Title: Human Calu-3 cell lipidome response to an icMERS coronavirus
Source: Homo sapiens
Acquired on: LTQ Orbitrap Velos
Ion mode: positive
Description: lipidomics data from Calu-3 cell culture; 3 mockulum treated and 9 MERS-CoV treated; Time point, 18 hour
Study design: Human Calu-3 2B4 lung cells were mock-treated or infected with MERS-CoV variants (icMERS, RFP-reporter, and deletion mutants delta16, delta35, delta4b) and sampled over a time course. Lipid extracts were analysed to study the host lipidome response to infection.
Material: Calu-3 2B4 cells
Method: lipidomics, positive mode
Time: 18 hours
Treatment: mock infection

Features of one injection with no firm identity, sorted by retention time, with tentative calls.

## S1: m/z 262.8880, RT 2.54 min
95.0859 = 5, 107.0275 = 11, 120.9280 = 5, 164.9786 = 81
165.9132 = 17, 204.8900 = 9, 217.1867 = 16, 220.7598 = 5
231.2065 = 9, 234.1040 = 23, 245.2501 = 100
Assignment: Likely inorganic or metal-containing ion. A better scan would help confirm this.

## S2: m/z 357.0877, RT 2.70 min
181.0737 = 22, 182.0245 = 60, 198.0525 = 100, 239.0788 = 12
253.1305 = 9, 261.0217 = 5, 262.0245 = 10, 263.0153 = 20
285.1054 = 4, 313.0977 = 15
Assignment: Likely Penicillin G, CC1(C)SC2C(NC(=O)Cc3ccccc3)C(=O)N2C1C(=O)O or a close isomer (C16H18N2O4S, [M+Na]+). Likely class: Peptidomimetics.
Structure candidates for C16H18N2O4S [M+Na]+, most likely first: Penicillin G, CC1(C)SC2C(NC(=O)Cc3ccccc3)C(=O)N2C1C(=O)O (0.89) | none of these (0.11)
Assigned peaks: m/z 313.0977 C15H18N2NaO2S+ (CO2 lost) | m/z 261.0217 C13H9O4S+ (C3H9N2Na lost) | m/z 253.1305 C14H18N2NaO+ | m/z 239.0788 C12H12N2NaO2+ | m/z 198.0525 C10H9NNaO2+ | m/z 182.0245 C6H9NNaO2S+ | m/z 181.0737 C10H10N2Na+

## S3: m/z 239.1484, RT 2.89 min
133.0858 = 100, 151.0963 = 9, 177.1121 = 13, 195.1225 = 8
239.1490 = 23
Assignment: [M+H]+ of C10H22O6; best candidate, uncertain: pentaethylene glycol, OCCOCCOCCOCCOCCO. Likely class: Organooxygen compounds.
Structure candidates for C10H22O6 [M+H]+, most likely first: pentaethylene glycol, OCCOCCOCCOCCOCCO (0.68) | none of these (0.32)
Assigned peaks: m/z 239.1490 precursor | m/z 195.1225 C8H19O5+ (C2H4O lost) | m/z 177.1121 C8H17O4+ (C2H6O2 lost) | m/z 151.0963 C6H15O4+ (C4H8O2 lost) | m/z 133.0858 C6H13O3+

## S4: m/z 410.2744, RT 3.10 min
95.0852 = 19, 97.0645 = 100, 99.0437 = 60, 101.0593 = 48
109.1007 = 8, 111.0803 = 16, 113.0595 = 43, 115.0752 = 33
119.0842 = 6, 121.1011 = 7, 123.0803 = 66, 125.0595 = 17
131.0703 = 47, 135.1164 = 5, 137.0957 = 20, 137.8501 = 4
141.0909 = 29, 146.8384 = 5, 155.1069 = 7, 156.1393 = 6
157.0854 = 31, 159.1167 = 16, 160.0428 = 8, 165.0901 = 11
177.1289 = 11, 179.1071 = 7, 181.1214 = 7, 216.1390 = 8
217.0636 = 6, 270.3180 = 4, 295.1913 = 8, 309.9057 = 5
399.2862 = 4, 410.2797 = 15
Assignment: Ion C19H40NO8+, likely [M+NH4]+ of C19H36O8; structure open.
Assigned peaks: m/z 295.1913 C17H27O4+ | m/z 216.1390 C14H18NO+ | m/z 181.1214 C11H17O2+ | m/z 179.1071 C11H15O2+ | m/z 165.0901 C10H13O2+ | m/z 159.1167 C12H15+ | m/z 157.0854 C8H13O3+ | m/z 155.1069 C9H15O2+ | m/z 141.0909 C8H13O2+ | m/z 137.0957 C9H13O+ | m/z 135.1164 C10H15+ | m/z 131.0703 C6H11O3+ | m/z 125.0595 C7H9O2+ | m/z 123.0803 C8H11O+ | m/z 121.1011 C9H13+ | m/z 115.0752 C6H11O2+ | m/z 113.0595 C6H9O2+ | m/z 111.0803 C7H11O+ | m/z 109.1007 C8H13+ | m/z 101.0593 C5H9O2+ | m/z 99.0437 C5H7O2+ | m/z 97.0645 C6H9O+ | m/z 95.0852 C7H11+

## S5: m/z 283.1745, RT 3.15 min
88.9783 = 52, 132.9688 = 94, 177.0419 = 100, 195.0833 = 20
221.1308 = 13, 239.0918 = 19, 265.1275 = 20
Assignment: Ion formula C12H27O7+; adduct and structure open. A better scan would help confirm this. Some main peaks are unassigned, so the spectrum may be mixed.

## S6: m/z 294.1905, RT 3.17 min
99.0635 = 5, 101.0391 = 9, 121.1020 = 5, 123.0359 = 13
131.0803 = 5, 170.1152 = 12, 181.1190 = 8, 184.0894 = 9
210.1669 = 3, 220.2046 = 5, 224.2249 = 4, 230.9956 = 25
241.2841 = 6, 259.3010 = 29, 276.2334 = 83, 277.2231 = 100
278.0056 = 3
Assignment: Ion formula probably C13H28NO6+. A better scan would help confirm this. Some main peaks are unassigned, so the spectrum may be mixed.

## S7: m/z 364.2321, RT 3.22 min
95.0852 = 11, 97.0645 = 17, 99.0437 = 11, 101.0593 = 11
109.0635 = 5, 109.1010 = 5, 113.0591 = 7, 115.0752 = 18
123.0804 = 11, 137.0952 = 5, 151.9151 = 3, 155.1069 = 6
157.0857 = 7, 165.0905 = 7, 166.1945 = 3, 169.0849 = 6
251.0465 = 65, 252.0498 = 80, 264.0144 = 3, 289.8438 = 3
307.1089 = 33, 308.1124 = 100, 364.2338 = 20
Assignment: Ion formula probably C17H34NO7+. Some main peaks are unassigned, so the spectrum may be mixed.

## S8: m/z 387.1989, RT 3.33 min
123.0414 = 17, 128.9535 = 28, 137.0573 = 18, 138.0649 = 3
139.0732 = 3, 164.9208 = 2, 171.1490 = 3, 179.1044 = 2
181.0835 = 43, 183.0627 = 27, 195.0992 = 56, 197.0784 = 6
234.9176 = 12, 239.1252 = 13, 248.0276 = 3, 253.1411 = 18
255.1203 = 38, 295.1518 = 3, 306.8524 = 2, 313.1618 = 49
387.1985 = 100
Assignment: Ion C17H32NaO8+, likely [M+Na]+ of C17H32O8; structure open.
Assigned peaks: m/z 387.1985 precursor | m/z 313.1618 C14H26NaO6+ (C3H6O2 lost) | m/z 295.1518 C14H24NaO5+ (C3H8O3 lost) | m/z 255.1203 C11H20NaO5+ | m/z 253.1411 C12H22NaO4+ | m/z 239.1252 C11H20NaO4+ | m/z 197.0784 C8H14NaO4+ | m/z 195.0992 C9H16NaO3+ | m/z 183.0627 C7H12NaO4+ | m/z 181.0835 C8H14NaO3+ | m/z 139.0732 C6H12NaO2+ | m/z 137.0573 C6H10NaO2+ | m/z 123.0414 C5H8NaO2+

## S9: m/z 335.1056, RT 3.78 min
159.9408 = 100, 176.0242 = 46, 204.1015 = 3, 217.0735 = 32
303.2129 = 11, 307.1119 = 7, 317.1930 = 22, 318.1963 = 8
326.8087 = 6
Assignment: Ion formula C16H19N2O4S+; adduct and structure open. A better scan would help confirm this. Some main peaks are unassigned, so the spectrum may be mixed.

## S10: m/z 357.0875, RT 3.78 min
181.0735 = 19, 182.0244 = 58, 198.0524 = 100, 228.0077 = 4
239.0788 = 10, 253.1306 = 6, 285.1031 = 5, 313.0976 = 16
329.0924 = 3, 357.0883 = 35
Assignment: Likely Penicillin G, CC1(C)SC2C(NC(=O)Cc3ccccc3)C(=O)N2C1C(=O)O or a close isomer (C16H18N2O4S, [M+Na]+). Likely class: Peptidomimetics.
Structure candidates for C16H18N2O4S [M+Na]+, most likely first: Penicillin G, CC1(C)SC2C(NC(=O)Cc3ccccc3)C(=O)N2C1C(=O)O (0.89) | none of these (0.11)
Assigned peaks: m/z 357.0883 precursor | m/z 313.0976 C15H18N2NaO2S+ (CO2 lost) | m/z 285.1031 C14H18N2NaOS+ (C2O3 lost) | m/z 253.1306 C14H18N2NaO+ | m/z 239.0788 C12H12N2NaO2+ | m/z 228.0077 C10H7NNaO2S+ | m/z 198.0524 C10H9NNaO2+ | m/z 181.0735 C10H10N2Na+

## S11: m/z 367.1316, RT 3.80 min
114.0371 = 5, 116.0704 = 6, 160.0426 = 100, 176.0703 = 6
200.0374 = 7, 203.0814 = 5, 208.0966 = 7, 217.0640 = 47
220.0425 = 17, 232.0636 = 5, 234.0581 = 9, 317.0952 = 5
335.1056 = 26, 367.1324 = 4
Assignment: [M+H]+ of C17H22N2O5S, probably COC(=O)C(NC(=O)Cc1ccccc1)C1NC(C(=O)O)C(C)(C)S1. Likely class: Carboxylic acids and derivatives.
Structure candidates for C17H22N2O5S [M+H]+, most likely first: COC(=O)C(NC(=O)Cc1ccccc1)C1NC(C(=O)O)C(C)(C)S1 (0.72) | none of these (0.28)
Assigned peaks: m/z 367.1324 precursor | m/z 335.1056 C16H19N2O4S+ (CH4O lost) | m/z 317.0952 C16H17N2O3S+ (CH6O2 lost) | m/z 234.0581 C12H12NO2S+ | m/z 232.0636 C9H14NO4S+ from *C(C(=O)OC)C1NC(C(=O)O)C(C)(C)S1 | m/z 220.0425 C11H10NO2S+ | m/z 208.0966 C11H14NO3+ from *C(NC(=O)Cc1ccccc1)C(=O)OC | m/z 203.0814 C11H11N2O2+ | m/z 200.0374 C8H10NO3S+ | m/z 176.0703 C10H10NO2+ | m/z 160.0426 C6H10NO2S+ from *C1NC(C(=O)O)C(C)(C)S1 | m/z 116.0704 C5H10NO2+ | m/z 114.0371 C5H8NS+

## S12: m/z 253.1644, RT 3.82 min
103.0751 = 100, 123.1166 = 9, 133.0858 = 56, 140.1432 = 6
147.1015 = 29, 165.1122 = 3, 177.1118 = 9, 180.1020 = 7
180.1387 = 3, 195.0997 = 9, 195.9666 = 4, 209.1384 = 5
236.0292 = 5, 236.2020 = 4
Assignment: [M+H]+ of C11H24O6; best candidate, uncertain: 2,5,8,11,14-Pentaoxahexadecan-16-ol, COCCOCCOCCOCCOCCO. Likely class: Organooxygen compounds.
Structure candidates for C11H24O6 [M+H]+, most likely first: 2,5,8,11,14-Pentaoxahexadecan-16-ol, COCCOCCOCCOCCOCCO (0.61) | none of these (0.39)
Assigned peaks: m/z 209.1384 C9H21O5+ (C2H4O lost) | m/z 177.1118 C8H17O4+ (C3H8O2 lost) | m/z 147.1015 C7H15O3+ | m/z 133.0858 C6H13O3+ | m/z 123.1166 C9H15+ | m/z 103.0751 C5H11O2+

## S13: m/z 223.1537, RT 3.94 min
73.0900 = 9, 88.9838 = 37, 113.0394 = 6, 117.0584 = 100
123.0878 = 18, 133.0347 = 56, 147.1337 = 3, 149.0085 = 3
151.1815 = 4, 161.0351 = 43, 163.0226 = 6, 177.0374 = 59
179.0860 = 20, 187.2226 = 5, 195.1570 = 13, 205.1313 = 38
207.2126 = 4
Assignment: Ion formula C10H23O5+; adduct and structure open. A better scan would help confirm this. Some main peaks are unassigned, so the spectrum may be mixed.

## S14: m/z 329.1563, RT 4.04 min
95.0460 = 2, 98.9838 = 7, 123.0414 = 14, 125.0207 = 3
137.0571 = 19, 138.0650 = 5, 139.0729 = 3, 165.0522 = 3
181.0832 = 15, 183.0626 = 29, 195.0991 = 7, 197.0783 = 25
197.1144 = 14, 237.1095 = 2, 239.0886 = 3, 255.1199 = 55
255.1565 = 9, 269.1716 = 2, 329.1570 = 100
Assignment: Precursor loses C2H2O3 to 255.1565, C5H8O4 to 197.1144. Formula candidates: C14H26NaO7+, score 0.17.

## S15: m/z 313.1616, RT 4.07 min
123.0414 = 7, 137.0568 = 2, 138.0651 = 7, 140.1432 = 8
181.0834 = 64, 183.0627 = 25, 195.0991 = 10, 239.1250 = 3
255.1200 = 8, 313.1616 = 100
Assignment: Ion C14H26NaO6+, likely [M+Na]+ of C14H26O6; structure open.
Assigned peaks: m/z 313.1616 precursor | m/z 255.1200 C11H20NaO5+ (C3H6O lost) | m/z 239.1250 C11H20NaO4+ (C3H6O2 lost) | m/z 195.0991 C9H16NaO3+ | m/z 183.0627 C7H12NaO4+ | m/z 181.0834 C8H14NaO3+ | m/z 123.0414 C5H8NaO2+

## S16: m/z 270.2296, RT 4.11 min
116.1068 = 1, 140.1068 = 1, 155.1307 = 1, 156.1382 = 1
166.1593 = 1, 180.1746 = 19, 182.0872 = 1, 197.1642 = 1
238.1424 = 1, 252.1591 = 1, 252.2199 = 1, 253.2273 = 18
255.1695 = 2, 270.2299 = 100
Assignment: Unknown.
